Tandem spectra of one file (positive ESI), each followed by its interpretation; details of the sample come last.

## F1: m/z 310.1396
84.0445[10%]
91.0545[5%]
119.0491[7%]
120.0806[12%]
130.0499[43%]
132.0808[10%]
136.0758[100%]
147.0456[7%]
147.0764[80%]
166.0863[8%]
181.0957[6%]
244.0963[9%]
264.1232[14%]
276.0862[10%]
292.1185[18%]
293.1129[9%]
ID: Likely tyrosylglutamine, NC(=O)CCC(NC(=O)C(N)Cc1ccc(O)cc1)C(=O)O or a close isomer (C14H19N3O5, [M+H]+). Class: Carboxylic acids and derivatives. (p = 0.75). Eluted at 3.9 min. Energy setting: 32.
Ranked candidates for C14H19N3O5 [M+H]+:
0.75 tyrosylglutamine, NC(=O)CCC(NC(=O)C(N)Cc1ccc(O)cc1)C(=O)O
0.25 something else
Assigned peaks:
84.0445 = C4H6NO+
91.0545 = C7H7+
119.0491 = C8H7O+
120.0806 = C8H10N+
130.0499 = C5H8NO3+
132.0808 = C9H10N+
136.0758 = C8H10NO+
147.0764 = C5H11N2O3+
166.0863 = C9H12NO2+
293.1129 = C14H17N2O5+

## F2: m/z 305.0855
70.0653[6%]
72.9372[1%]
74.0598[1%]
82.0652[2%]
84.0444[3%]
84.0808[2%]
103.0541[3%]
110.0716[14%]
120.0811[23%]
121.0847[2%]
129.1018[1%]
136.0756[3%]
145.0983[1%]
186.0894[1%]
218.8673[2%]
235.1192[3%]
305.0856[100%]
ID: Likely formula C11H14N4O5 ([M+Na]+, ion C11H14N4NaO5+). This ion alone may not settle the call. (p = 0.86). Eluted at 3.9 min. Energy setting: 32.
Assigned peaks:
70.0653 = C4H8N+
74.0598 = C3H8NO+
82.0652 = C5H8N+
84.0444 = C4H6NO+
84.0808 = C5H10N+
103.0541 = C8H7+
110.0716 = C5H8N3+
120.0811 = C8H10N+
136.0756 = C8H10NO+
186.0894 = C10H13NNaO+
305.0856 = C11H14N4NaO5+ precursor

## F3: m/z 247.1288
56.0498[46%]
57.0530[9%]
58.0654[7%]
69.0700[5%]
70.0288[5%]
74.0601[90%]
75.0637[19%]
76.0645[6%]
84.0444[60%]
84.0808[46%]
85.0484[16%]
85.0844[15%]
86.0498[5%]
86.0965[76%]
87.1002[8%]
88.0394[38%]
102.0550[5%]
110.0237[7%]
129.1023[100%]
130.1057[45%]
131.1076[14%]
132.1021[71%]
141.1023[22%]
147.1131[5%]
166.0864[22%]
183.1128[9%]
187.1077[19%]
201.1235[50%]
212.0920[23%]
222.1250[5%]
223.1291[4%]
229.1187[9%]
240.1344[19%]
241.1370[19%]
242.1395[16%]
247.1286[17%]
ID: Likely aspartylleucine, CC(C)CC(NC(=O)C(N)CC(=O)O)C(=O)O or a close isomer (C10H18N2O5, [M+H]+). Class: Carboxylic acids and derivatives. (p = 0.71) The spectrum may be mixed. Eluted at 3.9 min. Energy setting: 32.
Assigned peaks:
56.0498 = C3H6N+
58.0654 = C3H8N+
69.0700 = C5H9+
70.0288 = C3H4NO+
74.0601 = C3H8NO+
84.0444 = C4H6NO+
84.0808 = C5H10N+
86.0965 = C5H12N+
88.0394 = C3H6NO2+
102.0550 = C4H8NO2+
110.0237 = C5H4NO2+
129.1023 = C6H13N2O+
132.1021 = C6H14NO2+
141.1023 = C7H13N2O+
147.1131 = C6H15N2O2+
166.0864 = C9H12NO2+
183.1128 = C9H15N2O2+
187.1077 = C8H15N2O3+
201.1235 = C9H17N2O3+
212.0920 = C10H14NO4+
229.1187 = C10H17N2O4+
247.1286 = C10H19N2O5+ precursor

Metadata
Organism or sample type: Homo sapiens
Instrument: Thermo Q Exactive HF-X Orbitrap
Study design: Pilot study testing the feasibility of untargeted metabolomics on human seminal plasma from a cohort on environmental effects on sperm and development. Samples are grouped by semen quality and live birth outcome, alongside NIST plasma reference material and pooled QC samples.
Clinical group: low semen quality
Birth outcome: Not-live birth
Material: seminal plasma
Sample: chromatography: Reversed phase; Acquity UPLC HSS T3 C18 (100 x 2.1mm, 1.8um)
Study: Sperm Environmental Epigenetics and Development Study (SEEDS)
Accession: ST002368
